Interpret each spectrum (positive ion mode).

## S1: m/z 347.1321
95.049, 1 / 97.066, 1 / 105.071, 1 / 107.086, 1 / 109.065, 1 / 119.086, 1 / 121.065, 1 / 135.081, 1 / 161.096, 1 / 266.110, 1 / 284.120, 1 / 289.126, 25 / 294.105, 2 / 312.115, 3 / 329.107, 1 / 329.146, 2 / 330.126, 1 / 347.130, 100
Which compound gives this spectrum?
Reads as metal adduct ion. Estimated probability 0.51. Elutes at 235 s.

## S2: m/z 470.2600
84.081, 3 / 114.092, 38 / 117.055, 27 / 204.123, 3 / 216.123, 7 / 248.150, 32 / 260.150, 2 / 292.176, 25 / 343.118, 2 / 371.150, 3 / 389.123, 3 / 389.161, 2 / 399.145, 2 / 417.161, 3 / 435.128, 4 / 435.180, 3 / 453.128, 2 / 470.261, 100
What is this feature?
Ion formula probably C20H40NO11+. Another ion of the same compound would help confirm this. Estimated probability 0.57. Elutes at 251 s.
Peaks:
84.081 C5H10N+
114.092 C6H12NO+
117.055 C5H9O3+
204.123 C9H18NO4+
216.123 C10H18NO4+
248.150 C11H22NO5+
260.150 C12H22NO5+
292.176 C13H26NO6+
470.261 C20H40NO11+ (precursor)

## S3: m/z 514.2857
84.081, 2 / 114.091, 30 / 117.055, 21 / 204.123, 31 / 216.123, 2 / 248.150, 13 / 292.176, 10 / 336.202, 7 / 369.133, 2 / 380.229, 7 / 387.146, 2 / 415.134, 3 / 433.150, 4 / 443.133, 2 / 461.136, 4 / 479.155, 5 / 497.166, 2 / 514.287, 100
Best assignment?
Likely formula C22H43NO12 ([M+H]+, ion C22H44NO12+). Estimated probability 0.80. Elutes at 258 s.
Peaks:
84.081 C5H10N+
114.091 C6H12NO+
117.055 C5H9O3+
204.123 C9H18NO4+
216.123 C10H18NO4+
248.150 C11H22NO5+
292.176 C13H26NO6+
336.202 C15H30NO7+
380.229 C17H34NO8+
514.287 C22H44NO12+ (precursor)

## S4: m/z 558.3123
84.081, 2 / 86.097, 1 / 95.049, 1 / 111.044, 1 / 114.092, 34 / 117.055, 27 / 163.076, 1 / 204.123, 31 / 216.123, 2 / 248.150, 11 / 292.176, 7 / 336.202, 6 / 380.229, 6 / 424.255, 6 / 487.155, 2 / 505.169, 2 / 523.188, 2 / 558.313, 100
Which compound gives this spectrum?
Ranked ion formulas (unconfirmed): C24H48NO13+ (88% of fragment height). Under C24H48NO13+: assigned ions: 424.255 C19H38NO9+, 380.229 C17H34NO8+, 336.202 C15H30NO7+, 292.176 C13H26NO6+, 248.150 C11H22NO5+, 216.123 C10H18NO4+, 204.123 C9H18NO4+, 117.055 C5H9O3+, 111.044 C6H7O2+, 95.049 C6H7O+. Elutes at 272 s.

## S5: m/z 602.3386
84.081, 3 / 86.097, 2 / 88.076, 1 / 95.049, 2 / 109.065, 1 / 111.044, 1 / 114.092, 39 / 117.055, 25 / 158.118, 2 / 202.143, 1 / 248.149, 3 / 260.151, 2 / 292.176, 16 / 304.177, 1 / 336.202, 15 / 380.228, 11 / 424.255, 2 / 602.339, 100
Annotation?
Ranked ion formulas (unconfirmed): C26H52NO14+ (97% of fragment height). Under C26H52NO14+: peaks explained: 424.255 C19H38NO9+, 380.228 C17H34NO8+, 336.202 C15H30NO7+, 292.176 C13H26NO6+, 248.149 C11H22NO5+, 117.055 C5H9O3+, 95.049 C6H7O+. Elutes at 287 s.

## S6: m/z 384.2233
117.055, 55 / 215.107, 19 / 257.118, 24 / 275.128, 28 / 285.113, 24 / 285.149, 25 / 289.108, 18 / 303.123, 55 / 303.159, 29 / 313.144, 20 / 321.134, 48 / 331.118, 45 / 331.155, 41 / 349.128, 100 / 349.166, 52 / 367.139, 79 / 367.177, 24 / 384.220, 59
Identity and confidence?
By mass alone: 117.055 C5H9O3+. Elutes at 292 s.

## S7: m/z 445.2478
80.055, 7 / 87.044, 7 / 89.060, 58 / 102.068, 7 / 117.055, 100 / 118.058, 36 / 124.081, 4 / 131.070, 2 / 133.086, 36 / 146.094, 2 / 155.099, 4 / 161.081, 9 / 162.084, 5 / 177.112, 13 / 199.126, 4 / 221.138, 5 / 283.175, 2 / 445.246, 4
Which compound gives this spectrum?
Likely formula C18H34O11 ([M+NH4]+, ion C18H38NO11+). The selected precursor is its M+1 isotope peak. Estimated probability 0.87. Elutes at 323 s.

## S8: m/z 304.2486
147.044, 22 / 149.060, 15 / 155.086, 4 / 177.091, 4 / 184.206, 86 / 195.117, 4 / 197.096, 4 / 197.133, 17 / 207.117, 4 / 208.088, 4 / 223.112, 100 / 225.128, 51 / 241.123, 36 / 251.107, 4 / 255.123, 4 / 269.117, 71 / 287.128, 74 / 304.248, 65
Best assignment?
Ion formula probably C16H34NO4+. Another ion of the same compound would help confirm this. Some main peaks are unassigned, so the spectrum may be mixed. Elutes at 449 s.

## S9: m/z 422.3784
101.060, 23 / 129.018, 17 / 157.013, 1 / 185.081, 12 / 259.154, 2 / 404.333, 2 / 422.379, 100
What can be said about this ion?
By mass alone: 157.013 C6H5O5+, 129.018 C5H5O4+, 101.060 C5H9O2+. Elutes at 611 s.

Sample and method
Source given for the study: environmental samples
Mass spectrometer: Q Exactive
Study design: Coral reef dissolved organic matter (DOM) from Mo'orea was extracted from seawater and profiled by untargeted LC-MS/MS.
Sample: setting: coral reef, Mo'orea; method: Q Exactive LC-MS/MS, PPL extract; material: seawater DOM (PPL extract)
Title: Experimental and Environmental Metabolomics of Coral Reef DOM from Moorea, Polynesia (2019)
